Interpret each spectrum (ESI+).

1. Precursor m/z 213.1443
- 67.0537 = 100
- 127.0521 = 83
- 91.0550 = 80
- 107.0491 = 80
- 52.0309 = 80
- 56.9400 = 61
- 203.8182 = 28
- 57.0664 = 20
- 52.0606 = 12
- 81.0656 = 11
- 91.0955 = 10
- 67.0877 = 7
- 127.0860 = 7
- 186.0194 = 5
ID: Not annotated. tR 24.6 min.

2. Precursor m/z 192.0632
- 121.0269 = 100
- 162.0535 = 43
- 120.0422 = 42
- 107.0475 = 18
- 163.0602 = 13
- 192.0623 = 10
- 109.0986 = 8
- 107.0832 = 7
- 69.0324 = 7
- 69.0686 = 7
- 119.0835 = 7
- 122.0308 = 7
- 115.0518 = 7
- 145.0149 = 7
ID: Ion formula probably C10H10NO3+. tR 24.7 min.
Assigned peaks: 192.0623 = C10H10NO3+ precursor | 162.0535 = C9H8NO2+ (loss of CH2O) | 121.0269 = C7H5O2+ (loss of C3H5NO) | 107.0475 = C7H7O+ (loss of C3H3NO2) | 69.0324 = C4H5O+

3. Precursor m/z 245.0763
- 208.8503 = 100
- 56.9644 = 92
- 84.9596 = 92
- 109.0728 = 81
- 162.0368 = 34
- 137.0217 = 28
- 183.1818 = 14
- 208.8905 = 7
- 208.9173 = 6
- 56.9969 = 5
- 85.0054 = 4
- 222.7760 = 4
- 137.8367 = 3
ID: Ion formula probably C12H14NaO4+. This scan alone may not settle the call. Much of the strong signal is not assigned to this ion. tR 24.9 min.

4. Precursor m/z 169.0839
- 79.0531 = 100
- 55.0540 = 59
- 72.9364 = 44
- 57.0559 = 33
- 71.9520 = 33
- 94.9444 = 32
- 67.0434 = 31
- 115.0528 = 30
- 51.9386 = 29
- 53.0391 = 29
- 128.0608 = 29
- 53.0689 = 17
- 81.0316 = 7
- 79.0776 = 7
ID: Composition C9H13O3+; not identified further. This scan alone may not settle the call. tR 25.1 min.

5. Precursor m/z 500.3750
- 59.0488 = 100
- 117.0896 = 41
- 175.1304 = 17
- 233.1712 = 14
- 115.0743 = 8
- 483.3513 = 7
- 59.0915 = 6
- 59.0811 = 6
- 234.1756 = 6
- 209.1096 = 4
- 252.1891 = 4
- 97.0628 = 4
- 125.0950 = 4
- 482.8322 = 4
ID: [M+NH4]+ of C24H50O9; best candidate, uncertain: PPG (8), CC(O)COC(C)COC(C)COC(C)COC(C)COC(C)COC(C)COC(C)CO. Likely class: Organooxygen compounds. tR 25.2 min.
Candidates for C24H50O9 [M+NH4]+, with the chance of each: 0.68 PPG (8), CC(O)COC(C)COC(C)COC(C)COC(C)COC(C)COC(C)COC(C)CO | 0.06 CC(O)COC(C)COC(C)COC(C)COCC(C)OCC(C)OCC(C)OCC(C)O | 0.26 something else
Assigned peaks: 483.3513 = C24H51O9+ (loss of NH3) | 175.1304 = C9H19O3+ | 117.0896 = C6H13O2+ | 115.0743 = C6H11O2+ | 59.0488 = C3H7O+

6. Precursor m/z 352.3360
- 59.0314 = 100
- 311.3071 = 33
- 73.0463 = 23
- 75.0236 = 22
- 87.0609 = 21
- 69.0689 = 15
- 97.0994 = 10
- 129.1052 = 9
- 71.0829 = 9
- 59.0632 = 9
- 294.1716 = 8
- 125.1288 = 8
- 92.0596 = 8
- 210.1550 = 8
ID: Small ions: 97.0994 C7H13+, 69.0689 C5H9+. tR 25.3 min.

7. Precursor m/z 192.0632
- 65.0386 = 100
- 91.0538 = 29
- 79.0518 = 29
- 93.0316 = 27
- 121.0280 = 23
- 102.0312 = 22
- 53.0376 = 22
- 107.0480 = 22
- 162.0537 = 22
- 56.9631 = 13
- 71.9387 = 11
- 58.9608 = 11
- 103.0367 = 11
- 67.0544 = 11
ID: Likely formula C10H9NO3 ([M+H]+, ion C10H10NO3+). tR 25.4 min.
Assigned peaks: 162.0537 = C9H8NO2+ (loss of CH2O) | 121.0280 = C7H5O2+ (loss of C3H5NO) | 107.0480 = C7H7O+ (loss of C3H3NO2) | 93.0316 = C6H5O+ (loss of C4H5NO2) | 91.0538 = C7H7+ | 67.0544 = C5H7+ | 65.0386 = C5H5+ | 53.0376 = C4H5+

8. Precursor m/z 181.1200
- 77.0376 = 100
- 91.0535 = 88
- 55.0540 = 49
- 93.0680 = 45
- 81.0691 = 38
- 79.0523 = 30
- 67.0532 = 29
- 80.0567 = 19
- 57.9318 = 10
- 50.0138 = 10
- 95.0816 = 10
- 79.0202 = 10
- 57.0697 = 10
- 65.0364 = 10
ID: Ion formula probably C11H17O2+. tR 25.7 min.
Assigned peaks: 91.0535 = C7H7+ (loss of C4H10O2) | 81.0691 = C6H9+ | 77.0376 = C6H5+ | 67.0532 = C5H7+ | 57.0697 = C4H9+ | 55.0540 = C4H7+ | 50.0138 = C4H2+•

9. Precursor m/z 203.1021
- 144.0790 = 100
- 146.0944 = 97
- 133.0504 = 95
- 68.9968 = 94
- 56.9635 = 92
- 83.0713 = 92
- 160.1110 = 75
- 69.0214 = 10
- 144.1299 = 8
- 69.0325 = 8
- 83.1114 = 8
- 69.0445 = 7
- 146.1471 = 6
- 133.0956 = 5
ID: Ion formula probably C11H16NaO2+. Another ion of the same compound would help confirm this. Much of the strong signal is not assigned to this ion. tR 25.8 min.

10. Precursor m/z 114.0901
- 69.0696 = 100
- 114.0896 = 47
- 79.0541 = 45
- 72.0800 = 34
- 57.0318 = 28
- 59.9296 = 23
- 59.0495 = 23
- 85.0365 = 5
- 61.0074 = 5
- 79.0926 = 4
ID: Likely formula C6H11NO ([M+H]+, ion C6H12NO+). tR 25.9 min.
Candidates for C6H11NO [M+H]+, with the chance of each: 0.11 Caprolactam, OC1=NCCCCC1 | 0.05 3-methylpent-3-enamide, CC=C(C)CC(N)=O | 0.03 Cyclohexanone oxime, ON=C1CCCCC1 | 0.81 something else
Assigned peaks: 114.0896 = C6H12NO+ precursor | 79.0541 = C6H7+ (loss of H2O + NH3) | 72.0800 = C4H10N+ (loss of C2H2O) | 69.0696 = C5H9+ (loss of CH3NO) | 59.0495 = C3H7O+ (loss of C3H5N)

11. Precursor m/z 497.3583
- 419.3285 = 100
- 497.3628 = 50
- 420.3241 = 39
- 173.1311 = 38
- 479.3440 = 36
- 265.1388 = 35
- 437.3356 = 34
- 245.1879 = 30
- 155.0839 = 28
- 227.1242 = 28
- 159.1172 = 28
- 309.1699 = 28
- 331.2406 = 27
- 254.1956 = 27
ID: Composition C32H49O4+; not identified further. This scan alone may not settle the call. Much of the strong signal is not assigned to this ion. tR 26.0 min.

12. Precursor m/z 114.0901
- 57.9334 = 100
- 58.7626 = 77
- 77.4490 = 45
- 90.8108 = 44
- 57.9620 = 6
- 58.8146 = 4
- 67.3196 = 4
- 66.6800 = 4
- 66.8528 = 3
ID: Composition C6H12NO+; not identified further. This scan alone may not settle the call. Much of the strong signal is not assigned to this ion. tR 26.1 min.

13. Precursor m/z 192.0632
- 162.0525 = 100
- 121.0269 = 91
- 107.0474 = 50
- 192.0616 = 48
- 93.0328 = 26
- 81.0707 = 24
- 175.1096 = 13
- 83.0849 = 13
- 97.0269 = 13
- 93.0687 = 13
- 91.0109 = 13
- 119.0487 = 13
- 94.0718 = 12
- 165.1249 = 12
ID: Ion formula probably C10H10NO3+. This scan alone may not settle the call. tR 26.3 min.

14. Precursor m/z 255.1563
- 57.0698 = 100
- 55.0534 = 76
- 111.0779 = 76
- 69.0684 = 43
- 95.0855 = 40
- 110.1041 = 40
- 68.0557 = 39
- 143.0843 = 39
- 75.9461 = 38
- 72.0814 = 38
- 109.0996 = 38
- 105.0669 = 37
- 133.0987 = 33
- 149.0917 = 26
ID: Composition C14H23O4+; not identified further. This scan alone may not settle the call. Much of the strong signal is not assigned to this ion. tR 26.5 min.

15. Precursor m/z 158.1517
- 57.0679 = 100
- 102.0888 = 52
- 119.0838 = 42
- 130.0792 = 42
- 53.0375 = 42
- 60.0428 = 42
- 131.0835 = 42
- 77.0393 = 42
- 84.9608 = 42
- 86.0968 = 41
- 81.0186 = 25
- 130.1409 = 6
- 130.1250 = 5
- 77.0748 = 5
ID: Ion formula probably C9H20NO+. This scan alone may not settle the call. Much of the strong signal is not assigned to this ion. tR 26.6 min.

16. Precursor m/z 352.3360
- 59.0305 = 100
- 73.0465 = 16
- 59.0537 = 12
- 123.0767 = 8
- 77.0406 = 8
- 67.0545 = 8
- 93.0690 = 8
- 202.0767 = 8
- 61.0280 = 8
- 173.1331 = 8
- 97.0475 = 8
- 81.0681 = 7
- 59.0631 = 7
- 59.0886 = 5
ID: Small ions: 93.0690 C7H9+, 67.0545 C5H7+, 61.0280 C2H5O2+. tR 26.7 min.

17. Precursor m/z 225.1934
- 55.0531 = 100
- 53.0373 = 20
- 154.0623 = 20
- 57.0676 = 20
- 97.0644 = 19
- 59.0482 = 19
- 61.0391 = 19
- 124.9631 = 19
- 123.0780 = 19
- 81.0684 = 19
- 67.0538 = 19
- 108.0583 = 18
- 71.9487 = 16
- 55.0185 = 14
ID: [M+H]+ of C13H24N2O; a weak lead is Dicyclohexylurea, O=C(NC1CCCCC1)NC1CCCCC1 or something close to it. This scan alone may not settle the call. tR 26.8 min.
Candidates for C13H24N2O [M+H]+, with the chance of each: 0.23 Dicyclohexylurea, O=C(NC1CCCCC1)NC1CCCCC1 | 0.77 something else
Assigned peaks: 97.0644 = C6H9O+ | 81.0684 = C6H9+ | 67.0538 = C5H7+ | 59.0482 = C3H7O+ | 55.0531 = C4H7+ | 53.0373 = C4H5+

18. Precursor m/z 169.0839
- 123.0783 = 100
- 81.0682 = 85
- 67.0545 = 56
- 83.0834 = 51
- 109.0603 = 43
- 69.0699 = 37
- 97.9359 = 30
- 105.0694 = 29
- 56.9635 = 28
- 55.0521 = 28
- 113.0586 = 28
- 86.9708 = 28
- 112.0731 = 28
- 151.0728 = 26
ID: Composition C9H13O3+; not identified further. This scan alone may not settle the call. tR 26.9 min.

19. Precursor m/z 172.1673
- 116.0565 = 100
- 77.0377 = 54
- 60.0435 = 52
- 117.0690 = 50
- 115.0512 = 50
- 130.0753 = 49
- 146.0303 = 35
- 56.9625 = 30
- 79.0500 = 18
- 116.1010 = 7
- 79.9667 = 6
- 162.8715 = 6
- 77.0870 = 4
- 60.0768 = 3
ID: Ion formula probably C10H22NO+. This scan alone may not settle the call. Much of the strong signal is not assigned to this ion. tR 27.1 min.

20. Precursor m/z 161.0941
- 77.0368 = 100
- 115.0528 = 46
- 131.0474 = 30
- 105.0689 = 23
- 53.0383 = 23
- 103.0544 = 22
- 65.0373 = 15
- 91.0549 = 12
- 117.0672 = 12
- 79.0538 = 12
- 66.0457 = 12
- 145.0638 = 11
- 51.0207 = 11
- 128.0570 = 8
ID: Composition C11H13O+; not identified further. This scan alone may not settle the call. tR 27.2 min.
Assigned peaks: 145.0638 = C10H9O+ (loss of CH4) | 131.0474 = C9H7O+ (loss of C2H6) | 115.0528 = C9H7+ (loss of C2H6O) | 105.0689 = C8H9+ (loss of C3H4O) | 103.0544 = C8H7+ (loss of C3H6O) | 79.0538 = C6H7+ (loss of C5H6O) | 65.0373 = C5H5+ (loss of C6H8O) | 53.0383 = C4H5+

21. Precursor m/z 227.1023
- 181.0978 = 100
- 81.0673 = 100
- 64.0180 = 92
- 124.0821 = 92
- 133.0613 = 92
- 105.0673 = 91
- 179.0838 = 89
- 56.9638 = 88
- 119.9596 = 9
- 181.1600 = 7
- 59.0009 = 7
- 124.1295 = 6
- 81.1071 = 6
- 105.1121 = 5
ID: Likely formula C13H16O2 ([M+Na]+, ion C13H16NaO2+). This scan alone may not settle the call. tR 27.2 min.
Candidates for C13H16O2 [M+Na]+, with the chance of each: 0.15 Phenethyl senecioate, CC(C)=CC(=O)OCCc1ccccc1 | 0.08 3-Hexenyl benzoate, CCC=CCCOC(=O)c1ccccc1 | 0.08 Benzyl 2,3-dimethyl-2-butenoate, CC(C)=C(C)C(=O)OCc1ccccc1 | 0.04 1-phenylheptane-1,2-dione, CCCCCC(=O)C(=O)c1ccccc1 | 0.03 2'-oxosattabacin, CC(C)CC(=O)C(O)=Cc1ccccc1 | 0.62 something else
Assigned peaks: 133.0613 = C7H10NaO+ (loss of C6H6O)

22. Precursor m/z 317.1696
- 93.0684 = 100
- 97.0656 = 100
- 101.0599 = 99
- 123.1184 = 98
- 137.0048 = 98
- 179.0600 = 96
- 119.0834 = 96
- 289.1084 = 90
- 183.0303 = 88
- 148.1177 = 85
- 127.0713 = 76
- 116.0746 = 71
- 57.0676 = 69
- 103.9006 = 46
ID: Small ions: 101.0599 C5H9O2+, 93.0684 C7H9+. tR 27.3 min.

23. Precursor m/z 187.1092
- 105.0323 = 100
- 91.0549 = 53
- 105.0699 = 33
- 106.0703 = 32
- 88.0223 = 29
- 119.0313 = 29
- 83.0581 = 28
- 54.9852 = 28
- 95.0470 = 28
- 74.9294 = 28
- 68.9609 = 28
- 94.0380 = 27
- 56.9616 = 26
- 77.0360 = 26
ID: Ion formula probably C13H15O+. This scan alone may not settle the call. Much of the strong signal is not assigned to this ion. tR 27.4 min.

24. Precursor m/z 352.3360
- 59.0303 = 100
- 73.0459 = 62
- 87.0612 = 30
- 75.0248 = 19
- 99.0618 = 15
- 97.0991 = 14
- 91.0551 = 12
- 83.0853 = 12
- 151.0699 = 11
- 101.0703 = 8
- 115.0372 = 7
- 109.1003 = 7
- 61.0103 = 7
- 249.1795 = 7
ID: Small ions: 115.0372 C5H7O3+, 109.1003 C8H13+, 101.0703 C4H9N2O+, 83.0853 C6H11+. tR 27.4 min.

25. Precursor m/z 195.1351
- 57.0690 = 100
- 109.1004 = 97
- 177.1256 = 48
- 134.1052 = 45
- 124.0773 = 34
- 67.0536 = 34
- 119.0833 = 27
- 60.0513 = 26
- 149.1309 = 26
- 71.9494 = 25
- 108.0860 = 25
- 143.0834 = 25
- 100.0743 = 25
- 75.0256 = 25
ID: Composition C12H19O2+; not identified further. This scan alone may not settle the call. tR 27.7 min.
Assigned peaks: 177.1256 = C12H17O+ (loss of H2O) | 149.1309 = C11H17+ (loss of CH2O2) | 143.0834 = C11H11+ (loss of CH8O2) | 109.1004 = C8H13+ (loss of C4H6O2) | 67.0536 = C5H7+ | 57.0690 = C4H9+

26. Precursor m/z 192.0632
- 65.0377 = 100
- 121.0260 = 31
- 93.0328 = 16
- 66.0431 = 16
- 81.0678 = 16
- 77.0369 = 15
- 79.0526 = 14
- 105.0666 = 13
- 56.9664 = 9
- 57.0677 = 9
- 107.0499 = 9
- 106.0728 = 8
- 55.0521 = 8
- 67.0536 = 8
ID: Ion formula probably C10H10NO3+. This scan alone may not settle the call. tR 27.8 min.
Assigned peaks: 93.0328 = C6H5O+ (loss of C4H5NO2) | 79.0526 = C6H7+ | 77.0369 = C6H5+ | 67.0536 = C5H7+ | 65.0377 = C5H5+

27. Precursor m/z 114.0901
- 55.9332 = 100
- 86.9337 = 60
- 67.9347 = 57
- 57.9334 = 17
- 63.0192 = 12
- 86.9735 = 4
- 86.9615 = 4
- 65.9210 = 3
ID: Composition C6H12NO+; not identified further. This scan alone may not settle the call. Much of the strong signal is not assigned to this ion. tR 28.0 min.

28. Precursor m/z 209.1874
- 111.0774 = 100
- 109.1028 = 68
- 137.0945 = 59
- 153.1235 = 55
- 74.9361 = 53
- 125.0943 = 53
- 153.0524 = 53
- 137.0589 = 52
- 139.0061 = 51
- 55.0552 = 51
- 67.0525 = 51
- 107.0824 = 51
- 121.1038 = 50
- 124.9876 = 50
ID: Ion formula probably C14H25O+. This scan alone may not settle the call. Much of the strong signal is not assigned to this ion. tR 28.1 min.

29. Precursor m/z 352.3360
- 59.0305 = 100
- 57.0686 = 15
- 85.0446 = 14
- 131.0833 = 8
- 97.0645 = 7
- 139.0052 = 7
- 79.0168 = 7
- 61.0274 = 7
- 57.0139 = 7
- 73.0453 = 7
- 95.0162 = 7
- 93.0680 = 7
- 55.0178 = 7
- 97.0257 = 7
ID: Small ions: 97.0645 C6H9O+, 79.0168 C5H3O+, 61.0274 C2H5O2+, 57.0686 C4H9+, 55.0178 C3H3O+. tR 28.1 min.

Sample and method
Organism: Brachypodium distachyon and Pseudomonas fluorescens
Instrument: 6520 Quadrupole Time-of-Flight LC/MS
Material: plant growth solution
Strain: Bd21 and SBW25
Data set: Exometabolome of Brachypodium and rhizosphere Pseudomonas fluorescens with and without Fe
